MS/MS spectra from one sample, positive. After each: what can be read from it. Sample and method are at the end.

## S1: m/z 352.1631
120.081|100.0 [C8H10N+]
188.071|61.5 [C11H10NO2+]
205.098|44.4 [C11H13N2O2+]
299.150|39.4 [C16H22NNaO3+•]
227.128|16.2
103.040|11.9 [C4H7O3+]
334.239|10.1
271.155|9.0
189.113|8.1
316.229|8.0
146.061|7.5 [C9H8NO+]
225.113|6.9
125.097|6.8 [C8H13O+]
175.087|6.6 [C10H11N2O+]
84.082|5.8 [C5H10N+]
159.092|5.0 [C10H11N2+]
179.107|4.3 [C11H15O2+]
334.204|4.2
133.102|4.1 [C10H13+]
161.097|4.0 [C11H13O+]
177.103|4.0 [C10H13N2O+]
253.144|4.0
197.118|3.9
116.071|3.6
105.071|3.5
97.102|3.4
249.161|3.4
81.071|3.2
334.164|3.1
162.056|3.0
130.066|3.0
144.081|3.0
86.097|2.9
281.140|2.9
245.155|2.9
189.092|2.9
Tentative composition C18H23N3NaO3+. Another ion of the same compound would help confirm this. tR 4.3 min.

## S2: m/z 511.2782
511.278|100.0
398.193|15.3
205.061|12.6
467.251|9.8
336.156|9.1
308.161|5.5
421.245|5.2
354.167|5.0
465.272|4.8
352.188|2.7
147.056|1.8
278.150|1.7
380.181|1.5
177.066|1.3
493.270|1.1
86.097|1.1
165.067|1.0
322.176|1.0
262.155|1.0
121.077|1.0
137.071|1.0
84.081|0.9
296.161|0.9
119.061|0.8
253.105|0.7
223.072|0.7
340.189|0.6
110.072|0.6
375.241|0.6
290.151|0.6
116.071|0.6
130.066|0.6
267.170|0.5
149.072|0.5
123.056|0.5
Fragments with one fitting formula: 121.077 C7H9N2+, 119.061 C7H7N2+, 86.097 C5H12N+, 84.081 C5H10N+. Candidate ion formulas, none certain: C24H39N4O8+ 0.21. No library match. tR 4.3 min.

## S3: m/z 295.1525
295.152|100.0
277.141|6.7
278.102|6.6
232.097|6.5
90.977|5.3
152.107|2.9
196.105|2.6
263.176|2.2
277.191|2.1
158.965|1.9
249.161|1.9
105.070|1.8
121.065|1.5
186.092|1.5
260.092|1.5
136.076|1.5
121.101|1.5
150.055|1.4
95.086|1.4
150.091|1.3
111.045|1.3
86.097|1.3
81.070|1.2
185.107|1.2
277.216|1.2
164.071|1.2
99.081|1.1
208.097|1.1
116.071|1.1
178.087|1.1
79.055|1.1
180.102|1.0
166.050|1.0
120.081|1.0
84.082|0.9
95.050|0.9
Fragments with one fitting formula: 136.076 C8H10NO+, 121.101 C9H13+, 121.065 C8H9O+, 120.081 C8H10N+, 116.071 C5H10NO2+, 111.045 C6H7O2+, 105.070 C8H9+, 99.081 C6H11O+, 95.086 C7H11+, 95.050 C6H7O+, 86.097 C5H12N+, 84.082 C5H10N+, 81.070 C6H9+, 79.055 C6H7+. Commonly read as 136.076 (tyrosine immonium), 86.097 (leucine or isoleucine immonium), though other structures fit. Formula: undetermined. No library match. tR 4.2 min.

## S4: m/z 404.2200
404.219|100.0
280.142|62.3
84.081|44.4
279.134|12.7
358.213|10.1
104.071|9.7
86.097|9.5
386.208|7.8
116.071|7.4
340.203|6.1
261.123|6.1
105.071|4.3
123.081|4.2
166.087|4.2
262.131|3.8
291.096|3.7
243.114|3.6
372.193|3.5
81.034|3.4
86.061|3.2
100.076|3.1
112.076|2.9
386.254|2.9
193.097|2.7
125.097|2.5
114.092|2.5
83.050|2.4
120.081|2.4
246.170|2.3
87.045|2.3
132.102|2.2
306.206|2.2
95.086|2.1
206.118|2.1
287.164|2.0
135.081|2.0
Fragments with one fitting formula: 123.081 C8H11O+, 116.071 C5H10NO2+, 105.071 C8H9+, 104.071 C4H10NO2+, 100.076 C5H10NO+, 86.097 C5H12N+, 86.061 C4H8NO+, 84.081 C5H10N+, 81.034 C5H5O+. Commonly read as 86.097 (leucine or isoleucine immonium), 84.081 (lysine or pipecolate immonium), though other structures fit. Candidate ion formulas, none certain: C21H30N3O5+ 0.22. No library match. tR 4.2 min.

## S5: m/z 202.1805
184.170|100.0 [C11H22NO+]
202.180|66.0 [C11H24NO2+ (precursor)]
184.135|7.3
83.086|6.9 [C6H11+]
149.133|6.1 [C11H17+]
121.102|4.2 [C9H13+]
146.080|3.7
81.071|3.2
93.071|3.2
107.086|2.8
97.066|2.6
97.102|2.2
86.097|2.1
Likely 11-aminoundecanoicacid, NCCCCCCCCCCC(=O)O or a close isomer (C11H23NO2, [M+H]+). Likely class: Fatty Acyls. tR 4.3 min.
Chance of each structure for C11H23NO2 [M+H]+: 11-aminoundecanoicacid, NCCCCCCCCCCC(=O)O (71%); 11-hydroxyundecanamide, NC(=O)CCCCCCCCCCO (5%); not listed (24%)

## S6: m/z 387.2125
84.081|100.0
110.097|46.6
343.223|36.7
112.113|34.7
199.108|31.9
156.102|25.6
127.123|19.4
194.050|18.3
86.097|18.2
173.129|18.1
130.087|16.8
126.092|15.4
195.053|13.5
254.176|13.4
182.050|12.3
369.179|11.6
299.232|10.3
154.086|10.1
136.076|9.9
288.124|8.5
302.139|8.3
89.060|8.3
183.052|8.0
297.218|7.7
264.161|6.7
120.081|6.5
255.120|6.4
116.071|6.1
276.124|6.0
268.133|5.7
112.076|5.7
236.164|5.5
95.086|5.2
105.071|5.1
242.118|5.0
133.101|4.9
Losses from the precursor: CO2 to 343.223. Fragments with one fitting formula: 130.087 C6H12NO2+, 127.123 C7H15N2+, 126.092 C7H12NO+, 120.081 C8H10N+, 116.071 C5H10NO2+, 112.113 C7H14N+, 112.076 C6H10NO+, 110.097 C7H12N+, 105.071 C8H9+, 95.086 C7H11+, 89.060 C4H9O2+, 86.097 C5H12N+, 84.081 C5H10N+. Commonly read as 86.097 (leucine or isoleucine immonium), 84.081 (lysine or pipecolate immonium), though other structures fit. Candidate ion formulas, none certain: C18H31N2O7+ 0.31. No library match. tR 4.2 min.

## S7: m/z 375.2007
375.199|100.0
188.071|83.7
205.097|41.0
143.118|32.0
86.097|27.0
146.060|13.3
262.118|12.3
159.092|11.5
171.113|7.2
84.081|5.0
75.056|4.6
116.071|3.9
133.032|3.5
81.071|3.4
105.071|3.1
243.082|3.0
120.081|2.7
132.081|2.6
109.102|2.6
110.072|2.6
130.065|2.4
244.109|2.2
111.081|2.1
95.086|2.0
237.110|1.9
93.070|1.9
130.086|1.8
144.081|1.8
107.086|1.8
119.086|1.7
Fragments with one fitting formula: 159.092 C10H11N2+, 86.097 C5H12N+, 84.081 C5H10N+, 75.056 C2H7N2O+. Commonly read as 86.097 (leucine or isoleucine immonium), though other structures fit. Formula: undetermined. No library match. tR 4.2 min.

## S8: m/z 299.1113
299.111|100.0 [C12H20NaO7+ (precursor)]
213.074|32.1 [C8H14NaO5+]
195.063|19.2 [C8H12NaO4+]
105.070|12.8 [C8H9+]
140.071|5.6
190.123|4.7
186.168|4.7
116.071|4.3
89.043|3.9
281.092|3.6
267.141|3.5
127.037|3.1 [C4H8NaO3+]
135.080|3.1 [C9H11O+]
94.030|3.1
185.166|3.0
196.134|3.0
133.102|2.8 [C10H13+]
84.082|2.8
168.066|2.5
86.097|2.5
281.187|2.5
95.087|2.4 [C7H11+]
267.117|2.4
81.071|2.2 [C6H9+]
263.164|2.0
122.097|1.9
178.087|1.8
119.086|1.8 [C9H11+]
125.097|1.7 [C8H13O+]
93.071|1.7 [C7H9+]
131.086|1.5 [C10H11+]
107.086|1.5 [C8H11+]
267.168|1.5
160.134|1.5
99.081|1.4 [C6H11O+]
245.155|1.4
C12H20NaO7+; most likely C12H20O7 as [M+Na]+. No structure assigned. This scan alone may not settle the call. tR 4.3 min.
Chance of each structure for C12H20O7 [M+Na]+: 3R-[3R-(3R-Hydroxybutyryloxy)-butyryloxy)buteric acid, CC(O)CC(=O)OC(C)CC(=O)OC(C)CC(=O)O (20%); not listed (80%)

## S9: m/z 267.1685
267.168|100.0 [C12H24N2NaO3+ (precursor)]
154.084|21.6 [C6H13NNaO2+]
139.051|2.2
191.108|0.7
249.164|0.6
86.096|0.5
221.131|0.5
81.070|0.5
[M+Na]+ of C12H24N2O3; a weak lead is Leucylleucine, CC(C)CC(N)C(=O)NC(CC(C)C)C(=O)O or something close to it. Likely class: Carboxylic acids and derivatives. tR 4.3 min.
Chance of each structure for C12H24N2O3 [M+Na]+: Leucylleucine, CC(C)CC(N)C(=O)NC(CC(C)C)C(=O)O (24%); H-Ile-Leu-OH, CCC(C)C(N)C(=O)NC(CC(C)C)C(=O)O (13%); Isoleucylisoleucine, CCC(C)C(N)C(=O)NC(C(=O)O)C(C)CC (7%); H-Leu-Ile-OH, CCC(C)C(NC(=O)C(N)CC(C)C)C(=O)O (3%); not listed (53%)

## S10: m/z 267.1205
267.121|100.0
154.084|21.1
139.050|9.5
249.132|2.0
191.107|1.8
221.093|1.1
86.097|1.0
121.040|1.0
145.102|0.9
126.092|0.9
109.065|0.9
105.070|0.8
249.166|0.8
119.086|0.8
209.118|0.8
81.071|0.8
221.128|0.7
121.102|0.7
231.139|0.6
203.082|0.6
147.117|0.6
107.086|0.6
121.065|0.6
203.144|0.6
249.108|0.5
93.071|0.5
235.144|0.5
Tentative composition C12H20NaO5+. Another ion of the same compound would help confirm this. tR 4.3 min.

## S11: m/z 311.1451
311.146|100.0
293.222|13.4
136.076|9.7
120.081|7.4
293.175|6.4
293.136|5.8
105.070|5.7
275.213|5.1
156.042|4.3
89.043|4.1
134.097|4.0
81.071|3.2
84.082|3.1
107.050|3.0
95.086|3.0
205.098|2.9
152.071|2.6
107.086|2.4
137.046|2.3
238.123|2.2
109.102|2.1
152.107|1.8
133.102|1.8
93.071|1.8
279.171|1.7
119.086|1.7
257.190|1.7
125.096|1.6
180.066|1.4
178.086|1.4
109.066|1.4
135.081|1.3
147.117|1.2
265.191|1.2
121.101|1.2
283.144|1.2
Fragments with one fitting formula: 147.117 C11H15+, 137.046 C5H5N4O+, 135.081 C9H11O+, 133.102 C10H13+, 121.101 C9H13+, 119.086 C9H11+, 109.102 C8H13+, 109.066 C7H9O+, 107.086 C8H11+, 107.050 C7H7O+, 105.070 C8H9+, 95.086 C7H11+, 93.071 C7H9+, 84.082 C5H10N+, 81.071 C6H9+. Commonly read as 84.082 (lysine or pipecolate immonium), though other structures fit. Formula: undetermined. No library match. tR 4.2 min.

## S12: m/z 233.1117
233.111|100.0 [C13H17N2S+ (precursor)]
89.043|53.3 [C4H9S+]
119.086|12.1 [C9H11+]
130.065|11.2 [C9H8N+]
165.091|10.9
137.096|7.5
197.118|4.4
147.081|3.2
185.107|2.3 [C12H13N2+]
118.066|2.2 [C8H8N+]
86.097|1.9
95.086|1.4
91.055|1.3
109.102|1.2
201.113|1.2
Tentative composition C13H17N2S+. tR 4.3 min.
Chance of each structure for C13H18N2OS [M+H-H2O]+: 3-(4-aminophenyl)-N-(3-methylsulfanylpropyl)prop-2-enamide, CSCCCNC(=O)C=Cc1ccc(N)cc1 (15%); CSCCCNC(=O)C1Cc2ccccc2N1 (8%); not listed (77%)

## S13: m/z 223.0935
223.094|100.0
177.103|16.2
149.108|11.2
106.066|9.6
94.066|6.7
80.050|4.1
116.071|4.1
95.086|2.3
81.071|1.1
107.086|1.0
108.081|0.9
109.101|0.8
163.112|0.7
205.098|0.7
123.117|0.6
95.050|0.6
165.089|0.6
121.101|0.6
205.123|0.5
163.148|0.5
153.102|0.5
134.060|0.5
Tentative composition C10H16NaO4+. This scan alone may not settle the call. tR 4.2 min.

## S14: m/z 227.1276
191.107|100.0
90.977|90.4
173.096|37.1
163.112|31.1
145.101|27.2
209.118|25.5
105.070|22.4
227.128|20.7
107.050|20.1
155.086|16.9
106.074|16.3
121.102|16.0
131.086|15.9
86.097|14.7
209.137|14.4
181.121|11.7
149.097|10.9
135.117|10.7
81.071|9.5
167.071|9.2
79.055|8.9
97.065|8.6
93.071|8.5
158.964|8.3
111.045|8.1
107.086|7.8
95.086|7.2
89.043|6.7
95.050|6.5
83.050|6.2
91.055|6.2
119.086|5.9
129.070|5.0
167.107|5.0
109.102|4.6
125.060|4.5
Losses from the precursor: H2O to 209.118, 2 H2O to 191.107, 3 H2O to 173.096, CH2O2 + H2O to 163.112. Fragments with one fitting formula: 149.097 C10H13O+, 135.117 C10H15+, 121.102 C9H13+, 119.086 C9H11+, 111.045 C6H7O2+, 107.086 C8H11+, 107.050 C7H7O+, 105.070 C8H9+, 97.065 C6H9O+, 95.086 C7H11+, 95.050 C6H7O+, 93.071 C7H9+, 91.055 C7H7+, 86.097 C5H12N+, 83.050 C5H7O+, 81.071 C6H9+, 79.055 C6H7+. Formula: undetermined. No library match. tR 4.3 min.

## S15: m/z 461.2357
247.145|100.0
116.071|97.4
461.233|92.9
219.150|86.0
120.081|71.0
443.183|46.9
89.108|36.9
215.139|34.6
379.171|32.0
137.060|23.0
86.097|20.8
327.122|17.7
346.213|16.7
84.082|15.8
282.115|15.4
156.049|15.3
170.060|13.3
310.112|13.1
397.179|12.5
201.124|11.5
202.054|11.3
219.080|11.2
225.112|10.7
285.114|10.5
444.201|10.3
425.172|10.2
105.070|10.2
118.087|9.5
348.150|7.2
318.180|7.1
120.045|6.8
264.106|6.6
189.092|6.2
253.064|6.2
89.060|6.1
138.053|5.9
Fragments with one fitting formula: 120.081 C8H10N+, 118.087 C5H12NO2+, 116.071 C5H10NO2+, 105.070 C8H9+, 89.108 C4H13N2+, 89.060 C4H9O2+, 86.097 C5H12N+, 84.082 C5H10N+. Commonly read as 120.081 (phenylalanine immonium), 86.097 (leucine or isoleucine immonium), 84.082 (lysine or pipecolate immonium), though other structures fit. Candidate ion formulas, none certain: C18H33N6O8+ 0.11. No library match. tR 4.3 min.

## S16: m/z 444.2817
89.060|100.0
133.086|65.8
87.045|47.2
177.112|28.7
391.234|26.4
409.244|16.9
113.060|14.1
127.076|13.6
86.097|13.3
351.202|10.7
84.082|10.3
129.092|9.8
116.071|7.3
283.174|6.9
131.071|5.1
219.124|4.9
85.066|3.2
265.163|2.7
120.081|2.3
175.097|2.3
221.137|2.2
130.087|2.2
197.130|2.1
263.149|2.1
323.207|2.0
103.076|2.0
Losses from the precursor: H2O + NH3 to 409.244. Candidate ion formulas, none certain: C19H42NO10+ 0.66. If C19H42NO10+: assigned ions: 409.244 C19H37O9+, 391.234 C19H35O8+, 351.202 C16H31O8+, 219.124 C10H19O5+, 177.112 C8H17O4+, 133.086 C6H13O3+, 131.071 C6H11O3+, 129.092 C7H13O2+, 127.076 C7H11O2+, 113.060 C6H9O2+, 89.060 C4H9O2+, 87.045 C4H7O2+. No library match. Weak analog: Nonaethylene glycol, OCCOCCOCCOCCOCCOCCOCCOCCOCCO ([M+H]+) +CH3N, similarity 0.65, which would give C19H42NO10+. tR 4.2 min.

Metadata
Sample origin: Mus musculus
Instrument: Q Exactive
Study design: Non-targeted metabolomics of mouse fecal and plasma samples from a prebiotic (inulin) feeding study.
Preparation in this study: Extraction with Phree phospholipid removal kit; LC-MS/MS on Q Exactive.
Treatment: inulin prebiotic
Extract: Phree phospholipid removal kit
Material: feces
Project: Plasma and Fecal Samples
Repository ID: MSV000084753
